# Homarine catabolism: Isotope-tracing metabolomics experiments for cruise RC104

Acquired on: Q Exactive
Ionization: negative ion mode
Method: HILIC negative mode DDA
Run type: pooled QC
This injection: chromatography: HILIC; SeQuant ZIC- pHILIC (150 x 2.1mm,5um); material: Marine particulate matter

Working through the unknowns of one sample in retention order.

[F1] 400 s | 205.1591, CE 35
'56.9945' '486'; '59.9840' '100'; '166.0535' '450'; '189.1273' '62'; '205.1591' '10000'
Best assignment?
Best ion formula, uncertain: C14H21O-. A better scan would help confirm this.

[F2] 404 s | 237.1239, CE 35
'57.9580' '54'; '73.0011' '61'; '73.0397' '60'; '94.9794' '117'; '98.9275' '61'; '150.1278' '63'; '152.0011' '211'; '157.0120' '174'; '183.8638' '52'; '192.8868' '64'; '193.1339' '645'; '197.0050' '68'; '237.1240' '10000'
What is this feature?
Best ion formula, uncertain: C12H17N2O3-. A better scan would help confirm this.

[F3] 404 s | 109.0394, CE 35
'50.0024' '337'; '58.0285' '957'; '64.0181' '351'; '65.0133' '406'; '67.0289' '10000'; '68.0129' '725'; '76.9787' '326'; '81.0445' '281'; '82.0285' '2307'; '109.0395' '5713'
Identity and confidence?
Precursor loses HCN to 82.0285, C2H2O to 67.0289.

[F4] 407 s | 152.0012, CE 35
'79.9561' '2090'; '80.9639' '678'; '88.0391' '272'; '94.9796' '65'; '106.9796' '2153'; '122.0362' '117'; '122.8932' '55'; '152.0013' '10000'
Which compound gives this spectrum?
Precursor loses CH3NO to 106.9796.

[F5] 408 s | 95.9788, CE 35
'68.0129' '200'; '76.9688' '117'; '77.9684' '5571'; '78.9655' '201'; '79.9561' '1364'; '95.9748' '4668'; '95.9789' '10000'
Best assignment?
Reads as inorganic or metal-containing ion. Estimated probability 0.80.

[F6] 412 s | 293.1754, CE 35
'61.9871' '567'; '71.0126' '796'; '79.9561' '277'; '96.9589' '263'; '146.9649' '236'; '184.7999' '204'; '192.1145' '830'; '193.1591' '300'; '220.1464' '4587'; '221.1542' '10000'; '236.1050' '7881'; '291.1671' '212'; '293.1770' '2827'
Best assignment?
The ion is C17H25O4-. A better scan would help confirm this.

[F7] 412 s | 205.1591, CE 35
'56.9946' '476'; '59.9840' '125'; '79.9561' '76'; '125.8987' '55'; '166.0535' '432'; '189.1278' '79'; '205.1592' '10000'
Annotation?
Best ion formula, uncertain: C14H21O-. A better scan would help confirm this.

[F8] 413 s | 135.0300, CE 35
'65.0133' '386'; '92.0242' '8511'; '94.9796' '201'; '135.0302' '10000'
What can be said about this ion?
Best ion formula, uncertain: C4H7O5-. This ion alone may not settle the call.

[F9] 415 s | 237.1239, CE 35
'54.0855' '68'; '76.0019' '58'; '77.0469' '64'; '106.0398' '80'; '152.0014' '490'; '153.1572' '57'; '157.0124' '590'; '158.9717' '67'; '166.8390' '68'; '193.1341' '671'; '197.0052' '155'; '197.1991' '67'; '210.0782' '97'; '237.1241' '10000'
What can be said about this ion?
Best ion formula, uncertain: C12H17N2O3-. A better scan would help confirm this.

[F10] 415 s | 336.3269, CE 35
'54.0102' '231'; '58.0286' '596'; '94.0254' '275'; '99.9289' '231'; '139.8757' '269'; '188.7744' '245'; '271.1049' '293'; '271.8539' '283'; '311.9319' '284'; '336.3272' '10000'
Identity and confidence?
Best ion formula, uncertain: C22H42NO-. A better scan would help confirm this.

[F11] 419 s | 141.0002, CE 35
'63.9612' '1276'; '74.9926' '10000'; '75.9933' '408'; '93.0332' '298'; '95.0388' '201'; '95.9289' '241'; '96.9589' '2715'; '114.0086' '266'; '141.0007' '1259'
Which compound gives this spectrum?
Reads as inorganic or metal-containing ion. A better scan would help confirm this. Estimated probability 0.78.

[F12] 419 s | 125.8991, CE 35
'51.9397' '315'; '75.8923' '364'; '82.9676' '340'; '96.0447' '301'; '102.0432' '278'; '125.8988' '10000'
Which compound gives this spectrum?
Reads as inorganic or metal-containing ion. Estimated probability 0.65.

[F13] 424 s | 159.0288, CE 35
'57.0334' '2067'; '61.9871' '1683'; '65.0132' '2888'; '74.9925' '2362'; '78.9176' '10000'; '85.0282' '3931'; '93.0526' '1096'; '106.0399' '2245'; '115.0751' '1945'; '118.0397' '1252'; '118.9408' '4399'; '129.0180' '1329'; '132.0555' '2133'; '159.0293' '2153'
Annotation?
Best ion formula, uncertain: C6H7O5-. Much of the strong signal is not assigned to this ion.

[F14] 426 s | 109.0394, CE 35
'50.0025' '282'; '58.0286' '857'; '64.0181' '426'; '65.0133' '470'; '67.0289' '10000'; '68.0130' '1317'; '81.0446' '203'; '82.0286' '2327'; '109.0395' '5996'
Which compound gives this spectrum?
Precursor loses HCN to 82.0286, C2H2O to 67.0289.

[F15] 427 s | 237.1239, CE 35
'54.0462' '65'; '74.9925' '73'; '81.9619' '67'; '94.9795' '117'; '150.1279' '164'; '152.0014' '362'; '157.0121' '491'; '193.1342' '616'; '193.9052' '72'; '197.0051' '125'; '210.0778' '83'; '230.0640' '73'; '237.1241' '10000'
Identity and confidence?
Best ion formula, uncertain: C12H17N2O3-. A better scan would help confirm this.

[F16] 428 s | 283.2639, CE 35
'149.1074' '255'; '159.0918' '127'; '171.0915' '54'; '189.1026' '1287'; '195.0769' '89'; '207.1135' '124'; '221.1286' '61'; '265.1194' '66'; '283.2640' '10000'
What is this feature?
The ion is C18H35O2-.

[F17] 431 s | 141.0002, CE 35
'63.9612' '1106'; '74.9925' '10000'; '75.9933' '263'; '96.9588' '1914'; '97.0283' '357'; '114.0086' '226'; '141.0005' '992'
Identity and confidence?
Reads as inorganic or metal-containing ion. A better scan would help confirm this. Estimated probability 0.78. The spectrum may be mixed.

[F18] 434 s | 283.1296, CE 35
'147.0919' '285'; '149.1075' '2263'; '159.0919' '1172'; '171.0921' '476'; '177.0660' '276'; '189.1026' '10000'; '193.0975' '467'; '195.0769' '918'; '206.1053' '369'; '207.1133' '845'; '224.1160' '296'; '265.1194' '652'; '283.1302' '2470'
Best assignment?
Best ion formula, uncertain: C13H19N2O5-. This ion alone may not settle the call. The spectrum may be mixed.

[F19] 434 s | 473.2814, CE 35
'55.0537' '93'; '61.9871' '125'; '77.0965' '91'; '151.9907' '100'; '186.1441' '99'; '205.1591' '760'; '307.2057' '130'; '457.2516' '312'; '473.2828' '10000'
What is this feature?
Best ion formula, uncertain: C28H42O4P-. A better scan would help confirm this.

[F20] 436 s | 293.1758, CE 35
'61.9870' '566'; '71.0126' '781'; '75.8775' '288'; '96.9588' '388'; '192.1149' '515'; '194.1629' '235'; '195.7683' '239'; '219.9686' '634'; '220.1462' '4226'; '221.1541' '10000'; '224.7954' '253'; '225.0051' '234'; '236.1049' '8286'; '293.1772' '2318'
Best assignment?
The ion is C17H25O4-. A better scan would help confirm this.

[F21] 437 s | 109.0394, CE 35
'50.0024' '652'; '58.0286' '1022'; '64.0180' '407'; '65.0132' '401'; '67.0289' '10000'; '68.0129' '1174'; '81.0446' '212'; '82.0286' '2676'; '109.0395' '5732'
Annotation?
Precursor loses HCN to 82.0286, C2H2O to 67.0289.

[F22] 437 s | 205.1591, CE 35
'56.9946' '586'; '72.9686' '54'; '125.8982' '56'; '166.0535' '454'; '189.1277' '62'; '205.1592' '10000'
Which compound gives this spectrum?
Best ion formula, uncertain: C14H21O-. A better scan would help confirm this.

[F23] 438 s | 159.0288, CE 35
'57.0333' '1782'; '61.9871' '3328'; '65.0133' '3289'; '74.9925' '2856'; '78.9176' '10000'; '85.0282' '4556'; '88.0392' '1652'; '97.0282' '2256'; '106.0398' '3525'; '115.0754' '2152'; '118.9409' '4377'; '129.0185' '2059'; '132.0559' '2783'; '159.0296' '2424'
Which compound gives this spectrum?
Best ion formula, uncertain: C6H7O5-. Much of the strong signal is not assigned to this ion.

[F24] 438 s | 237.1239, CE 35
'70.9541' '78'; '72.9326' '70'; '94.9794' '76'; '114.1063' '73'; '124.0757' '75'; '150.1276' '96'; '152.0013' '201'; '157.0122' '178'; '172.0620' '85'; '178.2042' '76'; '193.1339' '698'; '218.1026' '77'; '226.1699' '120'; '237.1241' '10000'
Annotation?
The ion is C12H17N2O3-. A better scan would help confirm this.

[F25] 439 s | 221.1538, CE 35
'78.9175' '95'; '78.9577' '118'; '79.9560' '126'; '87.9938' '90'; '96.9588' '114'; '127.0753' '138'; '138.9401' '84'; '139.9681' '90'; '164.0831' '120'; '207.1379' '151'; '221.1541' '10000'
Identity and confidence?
Best ion formula, uncertain: C14H21O2-. May be an in-source fragment.

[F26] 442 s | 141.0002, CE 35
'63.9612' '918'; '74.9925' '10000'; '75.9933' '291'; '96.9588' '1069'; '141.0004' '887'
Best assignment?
Reads as inorganic or metal-containing ion. A better scan would help confirm this. Estimated probability 0.78. The spectrum may be mixed.

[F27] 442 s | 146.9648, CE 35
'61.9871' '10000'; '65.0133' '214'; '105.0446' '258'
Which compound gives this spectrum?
Reads as inorganic or metal-containing ion. A better scan would help confirm this. Estimated probability 0.78.

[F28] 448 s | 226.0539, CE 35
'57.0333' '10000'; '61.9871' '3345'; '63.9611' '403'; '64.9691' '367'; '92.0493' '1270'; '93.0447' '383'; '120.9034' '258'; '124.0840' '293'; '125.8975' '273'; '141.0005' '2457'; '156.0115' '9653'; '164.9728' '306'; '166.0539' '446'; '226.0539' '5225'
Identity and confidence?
Best ion formula, uncertain: C10H12NO3S-.

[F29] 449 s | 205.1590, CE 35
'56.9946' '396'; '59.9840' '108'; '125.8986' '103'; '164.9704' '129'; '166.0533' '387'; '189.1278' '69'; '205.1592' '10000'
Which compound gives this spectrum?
Best ion formula, uncertain: C14H21O-. A better scan would help confirm this.
